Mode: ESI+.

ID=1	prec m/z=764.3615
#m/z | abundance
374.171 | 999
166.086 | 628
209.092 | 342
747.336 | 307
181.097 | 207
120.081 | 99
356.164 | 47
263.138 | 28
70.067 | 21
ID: Ion formula probably C38H50N7O10+. Another ion of the same compound would help confirm this. Estimated probability 0.70. Observed at 10.9 min.
Peaks:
- 747.336 = C38H47N6O10+
- 209.092 = C10H13N2O3+
- 181.097 = C9H13N2O2+
- 166.086 = C9H12NO2+
- 120.081 = C8H10N+

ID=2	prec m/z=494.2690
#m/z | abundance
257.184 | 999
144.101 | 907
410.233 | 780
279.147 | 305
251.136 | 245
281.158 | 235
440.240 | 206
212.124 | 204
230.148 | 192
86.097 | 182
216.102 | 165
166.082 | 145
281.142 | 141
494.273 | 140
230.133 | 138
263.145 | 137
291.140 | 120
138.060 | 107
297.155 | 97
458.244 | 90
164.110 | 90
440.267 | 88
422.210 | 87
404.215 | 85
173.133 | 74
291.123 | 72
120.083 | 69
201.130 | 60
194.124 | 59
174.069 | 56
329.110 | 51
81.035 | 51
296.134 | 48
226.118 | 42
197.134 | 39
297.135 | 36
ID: Precursor loses 3 H2O to 440.240. By mass alone: 173.133 C13H17+, 86.097 C5H12N+. Often a marker: 86.097 (leucine or isoleucine immonium); isomers are possible. Observed at 11.0 min.

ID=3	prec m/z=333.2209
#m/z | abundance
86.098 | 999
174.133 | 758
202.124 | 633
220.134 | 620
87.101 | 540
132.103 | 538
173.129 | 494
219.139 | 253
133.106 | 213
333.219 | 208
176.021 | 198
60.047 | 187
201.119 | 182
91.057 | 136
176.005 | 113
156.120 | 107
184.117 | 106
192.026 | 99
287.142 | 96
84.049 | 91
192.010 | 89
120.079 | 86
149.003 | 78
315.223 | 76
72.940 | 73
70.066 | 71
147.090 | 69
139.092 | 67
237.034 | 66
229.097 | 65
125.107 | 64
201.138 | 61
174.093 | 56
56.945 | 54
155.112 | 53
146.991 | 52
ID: The ion is C15H30N3O5+. The selected precursor is its M+1 isotope peak. Observed at 11.0 min.

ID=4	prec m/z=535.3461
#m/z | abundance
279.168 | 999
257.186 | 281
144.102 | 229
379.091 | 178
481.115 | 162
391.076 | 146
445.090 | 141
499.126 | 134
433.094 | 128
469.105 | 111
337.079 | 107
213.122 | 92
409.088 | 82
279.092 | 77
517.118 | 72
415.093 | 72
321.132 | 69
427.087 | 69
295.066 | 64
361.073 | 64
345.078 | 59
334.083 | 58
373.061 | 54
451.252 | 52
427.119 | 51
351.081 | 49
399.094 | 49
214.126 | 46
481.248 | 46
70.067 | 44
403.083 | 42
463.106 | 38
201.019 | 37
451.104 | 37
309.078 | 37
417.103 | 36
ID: Ion formula probably C26H48N4NaO6+. Another ion of the same compound would help confirm this. Estimated probability 0.79. Observed at 11.0 min.
Peaks:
- 451.252 = C20H36N4NaO6+
- 321.132 = C15H22NaO6+
- 295.066 = C9H12N4NaO6+
- 213.122 = C8H18N2NaO3+
- 144.102 = C7H14NO2+

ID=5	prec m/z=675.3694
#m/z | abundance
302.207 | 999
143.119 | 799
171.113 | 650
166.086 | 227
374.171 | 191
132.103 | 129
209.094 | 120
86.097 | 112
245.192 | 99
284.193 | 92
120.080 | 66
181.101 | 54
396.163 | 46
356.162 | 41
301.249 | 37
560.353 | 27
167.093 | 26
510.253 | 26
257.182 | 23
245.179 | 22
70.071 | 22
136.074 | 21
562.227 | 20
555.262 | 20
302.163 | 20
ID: By mass alone: 143.119 C7H15N2O+, 132.103 C6H14NO2+, 86.097 C5H12N+. Observed at 10.9 min.

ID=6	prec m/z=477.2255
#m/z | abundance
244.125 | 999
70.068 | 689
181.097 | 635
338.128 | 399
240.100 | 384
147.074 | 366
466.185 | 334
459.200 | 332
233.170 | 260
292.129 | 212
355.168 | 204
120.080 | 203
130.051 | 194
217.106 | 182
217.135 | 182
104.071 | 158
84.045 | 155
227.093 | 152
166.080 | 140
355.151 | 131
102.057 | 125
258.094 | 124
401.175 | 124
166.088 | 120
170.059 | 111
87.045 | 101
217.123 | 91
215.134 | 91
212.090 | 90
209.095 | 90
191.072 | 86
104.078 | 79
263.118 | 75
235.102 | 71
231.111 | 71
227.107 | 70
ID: By mass alone: 130.051 C5H8NO3+, 104.071 C4H10NO2+, 87.045 C4H7O2+, 84.045 C4H6NO+. Often a marker: 84.045 (glutamate or glutamine fragment); isomers are possible. Observed at 10.9 min.

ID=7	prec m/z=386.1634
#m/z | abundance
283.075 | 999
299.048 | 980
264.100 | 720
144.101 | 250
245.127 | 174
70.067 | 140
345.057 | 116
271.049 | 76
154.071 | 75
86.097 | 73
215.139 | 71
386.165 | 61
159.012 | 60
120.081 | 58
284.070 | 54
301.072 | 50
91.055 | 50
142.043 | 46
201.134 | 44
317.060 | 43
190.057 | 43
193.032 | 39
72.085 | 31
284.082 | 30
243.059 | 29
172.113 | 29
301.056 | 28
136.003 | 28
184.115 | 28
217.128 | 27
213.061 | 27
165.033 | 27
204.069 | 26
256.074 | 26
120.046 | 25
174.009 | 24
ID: By mass alone: 120.081 C8H10N+, 86.097 C5H12N+. Observed at 10.9 min.

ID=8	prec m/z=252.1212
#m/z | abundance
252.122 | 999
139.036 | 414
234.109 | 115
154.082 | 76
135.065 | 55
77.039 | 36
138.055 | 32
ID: Ion formula probably C11H19NNaO4+. Estimated probability 0.59. Observed at 10.8 min.
Peaks:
- 252.122 = C11H19NNaO4+ (precursor)
- 234.109 = C11H17NNaO3+
- 139.036 = C5H8NaO3+
- 138.055 = C7H8NO2+
- 135.065 = C5H11O4+
- 77.039 = C6H5+

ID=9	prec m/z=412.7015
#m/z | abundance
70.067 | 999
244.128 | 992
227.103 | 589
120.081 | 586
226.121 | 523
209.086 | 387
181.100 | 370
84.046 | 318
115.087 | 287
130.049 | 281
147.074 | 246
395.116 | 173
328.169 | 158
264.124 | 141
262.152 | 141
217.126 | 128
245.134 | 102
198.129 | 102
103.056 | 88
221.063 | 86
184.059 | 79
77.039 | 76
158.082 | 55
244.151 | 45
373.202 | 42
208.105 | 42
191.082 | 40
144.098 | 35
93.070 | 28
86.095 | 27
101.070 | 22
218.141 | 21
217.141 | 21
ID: By mass alone: 120.081 C8H10N+, 115.087 C5H11N2O+, 77.039 C6H5+. Often a marker: 120.081 (phenylalanine immonium); isomers are possible. Observed at 11.0 min.

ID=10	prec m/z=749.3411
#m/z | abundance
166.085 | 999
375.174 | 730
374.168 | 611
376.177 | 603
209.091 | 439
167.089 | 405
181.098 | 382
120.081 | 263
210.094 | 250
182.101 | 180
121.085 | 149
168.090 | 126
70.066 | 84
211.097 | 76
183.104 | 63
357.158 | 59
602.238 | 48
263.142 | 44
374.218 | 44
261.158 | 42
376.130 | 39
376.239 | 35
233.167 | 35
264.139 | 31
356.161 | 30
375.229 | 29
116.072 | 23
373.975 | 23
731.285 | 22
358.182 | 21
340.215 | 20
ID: Ion formula probably C38H47N6O10+. The selected precursor is its M+2 isotope peak. Estimated probability 0.57. Observed at 10.9 min.

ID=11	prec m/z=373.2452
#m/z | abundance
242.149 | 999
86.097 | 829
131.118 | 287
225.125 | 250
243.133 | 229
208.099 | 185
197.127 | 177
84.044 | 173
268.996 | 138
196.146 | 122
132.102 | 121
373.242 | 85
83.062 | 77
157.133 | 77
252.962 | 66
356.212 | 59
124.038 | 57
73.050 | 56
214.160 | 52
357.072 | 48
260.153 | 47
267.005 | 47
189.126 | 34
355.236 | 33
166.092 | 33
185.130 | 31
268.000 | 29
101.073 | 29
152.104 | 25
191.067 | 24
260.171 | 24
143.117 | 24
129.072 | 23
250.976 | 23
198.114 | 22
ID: [M+H]+ of C17H32N4O5; a weak lead is Gln-Leu-Ile, CCC(C)C(NC(=O)C(CC(C)C)NC(=O)C(N)CCC(N)=O)C(=O)O or something close to it. Estimated probability 0.51. Observed at 10.9 min.
Peaks:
- 373.242 = C17H33N4O5+ (precursor)
- 243.133 = C11H19N2O4+
- 242.149 = C11H20N3O3+
- 225.125 = C11H17N2O3+
- 214.160 = C15H20N+
- 197.127 = C10H17N2O2+
- 157.133 = C8H17N2O+
- 132.102 = C6H14NO2+
- 131.118 = C6H15N2O+
- 86.097 = C5H12N+
- 84.044 = C4H6NO+

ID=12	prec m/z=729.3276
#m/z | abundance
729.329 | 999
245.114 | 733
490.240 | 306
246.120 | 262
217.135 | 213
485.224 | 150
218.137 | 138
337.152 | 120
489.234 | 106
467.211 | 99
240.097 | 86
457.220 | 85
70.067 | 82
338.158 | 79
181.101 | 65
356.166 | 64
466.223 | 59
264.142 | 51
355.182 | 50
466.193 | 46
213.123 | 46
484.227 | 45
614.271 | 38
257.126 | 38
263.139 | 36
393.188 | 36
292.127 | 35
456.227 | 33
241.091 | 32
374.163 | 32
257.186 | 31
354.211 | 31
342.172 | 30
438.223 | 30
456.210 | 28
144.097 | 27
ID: Ion formula probably C38H45N6O9+. Another ion of the same compound would help confirm this. Estimated probability 0.53. Observed at 11.0 min.
Peaks:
- 729.329 = C38H45N6O9+ (precursor)
- 466.193 = C20H28N5O8+
- 263.139 = C14H19N2O3+
- 257.186 = C13H25N2O3+
- 257.126 = C10H17N4O4+
- 241.091 = C8H17O8+
- 240.097 = C10H14N3O4+
- 217.135 = C13H17N2O+
- 213.123 = C10H17N2O3+
- 181.101 = C14H13+

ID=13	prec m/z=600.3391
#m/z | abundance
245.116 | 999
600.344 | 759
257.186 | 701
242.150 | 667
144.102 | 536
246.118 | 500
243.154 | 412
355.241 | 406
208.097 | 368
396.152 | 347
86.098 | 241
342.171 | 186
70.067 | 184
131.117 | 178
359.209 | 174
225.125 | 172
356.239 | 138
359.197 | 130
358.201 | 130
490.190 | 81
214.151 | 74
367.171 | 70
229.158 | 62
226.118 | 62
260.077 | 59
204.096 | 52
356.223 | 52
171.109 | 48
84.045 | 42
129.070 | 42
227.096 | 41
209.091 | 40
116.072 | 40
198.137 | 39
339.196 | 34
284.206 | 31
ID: Ion formula probably C27H47N6O9+. The selected precursor is its M+1 isotope peak. Estimated probability 0.70. Observed at 11.0 min.

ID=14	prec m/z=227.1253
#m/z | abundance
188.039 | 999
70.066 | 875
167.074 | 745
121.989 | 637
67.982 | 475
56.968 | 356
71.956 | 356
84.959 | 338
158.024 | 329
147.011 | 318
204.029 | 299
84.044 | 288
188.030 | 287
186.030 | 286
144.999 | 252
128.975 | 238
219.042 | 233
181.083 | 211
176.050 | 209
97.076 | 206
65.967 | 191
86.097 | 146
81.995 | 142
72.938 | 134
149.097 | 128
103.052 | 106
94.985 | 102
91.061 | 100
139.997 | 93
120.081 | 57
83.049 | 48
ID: Precursor loses C2H6O to 181.083. By mass alone: 97.076 C5H9N2+. Observed at 11.0 min.

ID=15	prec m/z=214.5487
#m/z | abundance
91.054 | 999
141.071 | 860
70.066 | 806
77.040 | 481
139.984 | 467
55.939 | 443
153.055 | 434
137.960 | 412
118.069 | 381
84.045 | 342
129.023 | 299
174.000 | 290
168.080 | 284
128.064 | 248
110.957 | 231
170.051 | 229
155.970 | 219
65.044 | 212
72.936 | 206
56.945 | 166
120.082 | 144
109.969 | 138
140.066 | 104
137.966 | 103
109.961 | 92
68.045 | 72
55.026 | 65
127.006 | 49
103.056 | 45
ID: No confident match or formula. Observed at 11.0 min.

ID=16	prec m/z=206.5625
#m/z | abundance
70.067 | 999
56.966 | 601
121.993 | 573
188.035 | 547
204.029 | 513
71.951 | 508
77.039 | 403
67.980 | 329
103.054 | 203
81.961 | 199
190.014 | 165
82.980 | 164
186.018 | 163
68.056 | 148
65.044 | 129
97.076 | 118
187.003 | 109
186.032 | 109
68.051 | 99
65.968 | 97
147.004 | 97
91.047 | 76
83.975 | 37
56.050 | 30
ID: Unknown. Observed at 11.0 min.

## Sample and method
Source given for the study: vinegar
Instrument: Agilent 5977B,  TripleTOF5600
Material: commercial vinegar
Project: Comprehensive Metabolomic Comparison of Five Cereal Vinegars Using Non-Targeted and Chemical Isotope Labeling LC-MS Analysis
